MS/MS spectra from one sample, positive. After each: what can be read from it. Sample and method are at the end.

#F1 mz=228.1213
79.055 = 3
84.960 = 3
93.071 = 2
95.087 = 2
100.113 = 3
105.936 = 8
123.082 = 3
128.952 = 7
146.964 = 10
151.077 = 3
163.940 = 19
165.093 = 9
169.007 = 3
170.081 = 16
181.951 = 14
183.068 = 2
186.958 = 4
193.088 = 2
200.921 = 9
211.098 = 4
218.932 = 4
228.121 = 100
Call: Fragments with one fitting formula: 100.113 C6H14N+. No formula scored well. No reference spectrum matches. RT = 1.4 min

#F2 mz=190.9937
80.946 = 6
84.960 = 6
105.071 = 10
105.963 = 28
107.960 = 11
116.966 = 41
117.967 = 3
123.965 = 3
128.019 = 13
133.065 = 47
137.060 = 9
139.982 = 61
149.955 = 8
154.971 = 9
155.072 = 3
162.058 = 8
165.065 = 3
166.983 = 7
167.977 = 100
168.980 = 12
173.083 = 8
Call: Reads as inorganic or metal-containing ion. Estimated probability 0.80. RT = 1.4 min

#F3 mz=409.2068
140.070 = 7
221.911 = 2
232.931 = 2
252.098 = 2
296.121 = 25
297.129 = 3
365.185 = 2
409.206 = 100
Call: Ion formula probably C17H30N4NaO6+. Estimated probability 0.83. RT = 1.4 min.
Peaks:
  m/z 409.206 C17H30N4NaO6+ precursor
  m/z 296.121 C11H19N3NaO5+
  m/z 140.070 C7H10NO2+

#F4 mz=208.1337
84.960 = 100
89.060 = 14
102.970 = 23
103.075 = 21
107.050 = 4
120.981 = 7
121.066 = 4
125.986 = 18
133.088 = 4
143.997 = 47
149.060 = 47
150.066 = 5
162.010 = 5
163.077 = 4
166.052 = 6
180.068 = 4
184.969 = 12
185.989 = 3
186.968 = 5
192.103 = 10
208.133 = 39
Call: Ion formula probably C12H18NO2+. Much of the strong signal is not assigned to this ion. RT = 1.4 min

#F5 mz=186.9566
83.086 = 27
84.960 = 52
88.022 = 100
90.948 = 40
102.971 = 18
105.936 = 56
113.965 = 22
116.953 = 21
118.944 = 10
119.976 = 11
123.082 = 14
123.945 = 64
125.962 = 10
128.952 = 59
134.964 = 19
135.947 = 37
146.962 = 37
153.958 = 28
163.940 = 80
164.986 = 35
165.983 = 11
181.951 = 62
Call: Reads as inorganic or metal-containing ion. Estimated probability 0.80. RT = 1.4 min

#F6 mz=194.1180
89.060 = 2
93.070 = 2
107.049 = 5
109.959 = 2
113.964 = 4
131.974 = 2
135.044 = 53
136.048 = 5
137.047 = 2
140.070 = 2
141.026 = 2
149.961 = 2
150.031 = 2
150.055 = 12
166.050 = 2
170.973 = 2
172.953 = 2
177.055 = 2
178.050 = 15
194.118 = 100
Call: Ion C11H16NO2+, likely [M+H]+ of C11H15NO2; structure open. Estimated probability 0.72. RT = 1.4 min.
Peaks:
  m/z 194.118 C11H16NO2+ precursor
  m/z 150.055 C8H8NO2+ (C3H8 lost)
  m/z 135.044 C8H7O2+ (C3H9N lost)
  m/z 107.049 C7H7O+ (C4H9NO lost)

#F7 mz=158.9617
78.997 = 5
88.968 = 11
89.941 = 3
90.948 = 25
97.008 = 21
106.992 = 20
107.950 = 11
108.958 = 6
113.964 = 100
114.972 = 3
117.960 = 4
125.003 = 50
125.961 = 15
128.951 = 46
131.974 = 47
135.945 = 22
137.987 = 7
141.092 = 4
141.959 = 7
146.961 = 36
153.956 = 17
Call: Reads as inorganic or metal-containing ion. Estimated probability 0.80. RT = 1.4 min

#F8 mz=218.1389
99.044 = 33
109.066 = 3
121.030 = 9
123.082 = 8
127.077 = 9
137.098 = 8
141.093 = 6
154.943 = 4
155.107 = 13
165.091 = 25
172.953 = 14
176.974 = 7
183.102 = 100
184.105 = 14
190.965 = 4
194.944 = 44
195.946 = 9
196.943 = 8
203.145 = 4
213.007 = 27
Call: Ion C10H20NO4+, likely [M+NH4]+ of C10H16O4; structure open. This scan alone may not settle the call. Estimated probability 0.93. RT = 1.4 min.
Peaks:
  m/z 183.102 C10H15O3+ (H2O + NH3 lost)
  m/z 165.091 C10H13O2+ (2 H2O + NH3 lost)
  m/z 155.107 C9H15O2+ (CH5NO2 lost)
  m/z 123.082 C8H11O+ (C2H9NO3 lost)
  m/z 99.044 C5H7O2+

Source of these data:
Source: Zea mays
Acquired on: Q-Exactive
Study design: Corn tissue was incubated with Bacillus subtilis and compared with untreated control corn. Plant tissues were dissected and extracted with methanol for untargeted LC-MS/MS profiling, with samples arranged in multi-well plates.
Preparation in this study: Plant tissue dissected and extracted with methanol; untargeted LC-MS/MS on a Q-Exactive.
Treatment: untreated control
Material: corn plant tissue
Extract: methanol
Data set: Corn-Bacillus Interaction V
Tags: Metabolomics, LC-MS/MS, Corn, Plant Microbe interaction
